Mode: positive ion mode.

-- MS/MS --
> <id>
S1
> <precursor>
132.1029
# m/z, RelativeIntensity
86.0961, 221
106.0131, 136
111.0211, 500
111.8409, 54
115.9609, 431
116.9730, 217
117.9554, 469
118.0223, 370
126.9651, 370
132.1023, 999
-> Best ion formula, uncertain: C6H14NO2+. A better scan would help confirm this. Some main peaks are unassigned, so the spectrum may be mixed. Retention time: 506 s.

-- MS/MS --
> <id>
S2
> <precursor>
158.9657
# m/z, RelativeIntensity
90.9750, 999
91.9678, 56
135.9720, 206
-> Likely salt cluster ion: C2H2O4Na3+. A better scan would help confirm this. Estimated probability 0.95. Retention time: 580 s.

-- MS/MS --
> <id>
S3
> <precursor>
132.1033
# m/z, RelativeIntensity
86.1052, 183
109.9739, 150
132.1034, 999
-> Best ion formula, uncertain: C6H14NO2+. A better scan would help confirm this. Retention time: 534 s.

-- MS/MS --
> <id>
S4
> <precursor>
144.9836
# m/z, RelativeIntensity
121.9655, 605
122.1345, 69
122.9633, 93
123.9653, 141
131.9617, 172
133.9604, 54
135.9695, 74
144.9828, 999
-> Best ion formula, uncertain: C5H2N2NaS+. A better scan would help confirm this. Retention time: 547 s.

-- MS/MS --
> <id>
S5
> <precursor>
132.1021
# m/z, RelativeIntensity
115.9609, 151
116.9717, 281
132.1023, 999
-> The ion is C6H14NO2+. A better scan would help confirm this. Retention time: 575 s.

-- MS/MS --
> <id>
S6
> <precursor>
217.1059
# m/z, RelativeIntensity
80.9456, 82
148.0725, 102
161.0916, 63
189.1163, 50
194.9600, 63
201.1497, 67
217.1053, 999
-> Reads as inorganic or metal-containing ion. A better scan would help confirm this. Estimated probability 0.77. Retention time: 542 s.

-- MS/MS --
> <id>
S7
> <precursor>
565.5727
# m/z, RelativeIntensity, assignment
109.0660, 35, C7H9O+
182.8999, 33, 
190.9072, 34, 
203.1656, 43, 
257.0684, 37, 
271.9855, 27, 
281.2956, 158, C18H37N2+
282.2781, 685, C18H36NO+
283.2831, 95, 
284.2943, 48, C18H38NO+
299.3037, 149, C18H39N2O+
300.3125, 55, 
309.3229, 124, 
310.3118, 653, C20H40NO+
311.3103, 85, 
327.3366, 206, C20H43N2O+
411.3340, 27, 
485.3654, 27, 
518.3552, 27, 
542.8275, 42, 
555.4196, 28, 
565.5670, 999, precursor
-> [M+H]+ of C36H72N2O2; a weak lead is N-[2-(hexadecanoylamino)ethyl]octadecanamide, CCCCCCCCCCCCCCCCCC(=O)NCCNC(=O)CCCCCCCCCCCCCCC or something close to it. A better scan would help confirm this. Estimated probability 0.69. Retention time: 520 s.
Candidates for C36H72N2O2 [M+H]+, with the chance of each: 0.69 N-[2-(hexadecanoylamino)ethyl]octadecanamide, CCCCCCCCCCCCCCCCCC(=O)NCCNC(=O)CCCCCCCCCCCCCCC; 0.31 not listed

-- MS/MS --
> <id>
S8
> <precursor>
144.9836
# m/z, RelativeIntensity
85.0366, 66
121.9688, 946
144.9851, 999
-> Best ion formula, uncertain: C5H2N2NaS+. Retention time: 508 s.

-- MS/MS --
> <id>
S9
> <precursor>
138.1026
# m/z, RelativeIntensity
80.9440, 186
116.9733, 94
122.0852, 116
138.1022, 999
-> Best ion formula, uncertain: C7H12N3+. Retention time: 570 s.

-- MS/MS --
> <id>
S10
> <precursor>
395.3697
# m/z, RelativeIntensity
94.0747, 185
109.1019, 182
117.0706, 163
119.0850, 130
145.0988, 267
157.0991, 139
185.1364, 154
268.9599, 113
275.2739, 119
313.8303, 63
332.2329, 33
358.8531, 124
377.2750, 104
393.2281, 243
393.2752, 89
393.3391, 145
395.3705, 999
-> Best ion formula, uncertain: C29H47+. A better scan would help confirm this. Retention time: 505 s.

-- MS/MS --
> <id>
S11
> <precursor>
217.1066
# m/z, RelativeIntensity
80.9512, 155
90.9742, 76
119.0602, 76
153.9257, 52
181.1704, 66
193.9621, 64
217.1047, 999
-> Reads as inorganic or metal-containing ion. A better scan would help confirm this. Estimated probability 0.75. Retention time: 579 s.

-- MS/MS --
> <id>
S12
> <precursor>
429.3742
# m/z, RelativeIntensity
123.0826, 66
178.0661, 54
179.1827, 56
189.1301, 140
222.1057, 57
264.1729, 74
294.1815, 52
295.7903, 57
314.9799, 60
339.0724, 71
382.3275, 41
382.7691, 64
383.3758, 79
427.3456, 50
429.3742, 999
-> Best ion formula, uncertain: C29H49O2+. A better scan would help confirm this. Retention time: 515 s.

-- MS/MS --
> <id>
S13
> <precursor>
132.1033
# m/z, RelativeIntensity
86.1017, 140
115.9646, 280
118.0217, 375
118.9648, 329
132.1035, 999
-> Best ion formula, uncertain: C6H14NO2+. Retention time: 552 s.

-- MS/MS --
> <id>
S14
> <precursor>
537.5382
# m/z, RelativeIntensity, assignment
85.1020, 34, 
104.9945, 30, 
190.8972, 27, 
196.1259, 22, 
232.0351, 28, 
240.8742, 25, 
254.2471, 62, C16H32NO+
271.1161, 29, 
271.2945, 44, 
281.2959, 335, C18H37N2+
282.2797, 999, C18H36NO+
283.2835, 272, 
284.2838, 41, 
293.2418, 23, 
299.3055, 155, C18H39N2O+
300.3082, 129, 
310.3179, 57, 
499.2769, 20, 
535.4000, 20, 
537.5337, 905, precursor
-> [M+H]+ of C34H68N2O2; a weak lead is N-[2-(hexadecanoylamino)ethyl]hexadecanamide, CCCCCCCCCCCCCCCC(=O)NCCNC(=O)CCCCCCCCCCCCCCC or something close to it. Likely class: Fatty Acyls. Estimated probability 0.66. Retention time: 532 s.
Candidates for C34H68N2O2 [M+H]+, with the chance of each: 0.66 N-[2-(hexadecanoylamino)ethyl]hexadecanamide, CCCCCCCCCCCCCCCC(=O)NCCNC(=O)CCCCCCCCCCCCCCC; 0.34 not listed

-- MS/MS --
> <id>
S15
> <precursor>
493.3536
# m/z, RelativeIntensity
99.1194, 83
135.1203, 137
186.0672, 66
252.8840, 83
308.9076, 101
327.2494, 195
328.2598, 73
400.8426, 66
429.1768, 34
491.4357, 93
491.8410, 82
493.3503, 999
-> Best ion formula, uncertain: C27H50NaO6+. A better scan would help confirm this. Retention time: 526 s.

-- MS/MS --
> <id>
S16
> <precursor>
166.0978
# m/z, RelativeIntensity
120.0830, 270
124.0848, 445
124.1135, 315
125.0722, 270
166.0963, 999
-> The ion is C8H12N3O+. A better scan would help confirm this. Retention time: 547 s.

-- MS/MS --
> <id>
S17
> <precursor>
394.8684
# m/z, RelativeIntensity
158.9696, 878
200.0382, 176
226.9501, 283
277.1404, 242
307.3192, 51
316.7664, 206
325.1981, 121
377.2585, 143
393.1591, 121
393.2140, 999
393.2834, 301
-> Likely salt cluster ion: C3H7O8Cl2Na5K+. A better scan would help confirm this. Estimated probability 0.94. Retention time: 571 s.

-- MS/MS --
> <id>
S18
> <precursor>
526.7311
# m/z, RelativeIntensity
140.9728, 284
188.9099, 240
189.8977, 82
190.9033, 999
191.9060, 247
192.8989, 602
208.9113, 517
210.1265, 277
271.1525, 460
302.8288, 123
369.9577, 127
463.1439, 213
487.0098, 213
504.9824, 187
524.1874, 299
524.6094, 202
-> Reads as inorganic or metal-containing ion. A better scan would help confirm this. Estimated probability 0.68. Retention time: 541 s.

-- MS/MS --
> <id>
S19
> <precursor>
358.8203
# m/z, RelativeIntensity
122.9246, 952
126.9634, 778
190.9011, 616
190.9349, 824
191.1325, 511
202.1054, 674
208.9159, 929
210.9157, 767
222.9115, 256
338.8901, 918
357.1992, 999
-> Reads as inorganic or metal-containing ion. A better scan would help confirm this. Estimated probability 0.73. Retention time: 560 s.

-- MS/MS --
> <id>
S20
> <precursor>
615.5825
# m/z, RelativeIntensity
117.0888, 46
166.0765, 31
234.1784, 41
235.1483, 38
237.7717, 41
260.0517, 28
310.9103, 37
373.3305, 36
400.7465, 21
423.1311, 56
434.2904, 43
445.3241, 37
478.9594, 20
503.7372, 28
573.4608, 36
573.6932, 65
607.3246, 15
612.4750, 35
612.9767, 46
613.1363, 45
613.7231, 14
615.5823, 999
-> The ion is C38H76N2NaO2+. Another ion of the same compound would help confirm this. Retention time: 570 s.

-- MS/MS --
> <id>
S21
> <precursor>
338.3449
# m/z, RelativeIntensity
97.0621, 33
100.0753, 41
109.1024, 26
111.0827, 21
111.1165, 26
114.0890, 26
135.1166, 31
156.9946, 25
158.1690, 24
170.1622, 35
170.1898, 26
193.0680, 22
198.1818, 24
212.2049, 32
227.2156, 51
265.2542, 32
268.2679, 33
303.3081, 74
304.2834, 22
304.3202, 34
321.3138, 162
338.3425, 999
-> Best ion formula, uncertain: C22H44NO+. A better scan would help confirm this. Retention time: 505 s.

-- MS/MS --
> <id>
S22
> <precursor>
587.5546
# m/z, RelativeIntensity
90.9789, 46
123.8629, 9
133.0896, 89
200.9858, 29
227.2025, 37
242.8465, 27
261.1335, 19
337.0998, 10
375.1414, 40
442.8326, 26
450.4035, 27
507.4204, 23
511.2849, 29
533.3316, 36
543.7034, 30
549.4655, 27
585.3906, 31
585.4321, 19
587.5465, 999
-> The ion is C36H72N2NaO2+. Another ion of the same compound would help confirm this. Retention time: 516 s.

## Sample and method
Sample origin: Homo sapiens
MS platform: maXis
This injection: material: facial skin swab; method: C18 reverse phase, ESI positive, maXis; clinical group: healthy; extract: ethanol-water 1:1
Dataset: Shiseido skin samples
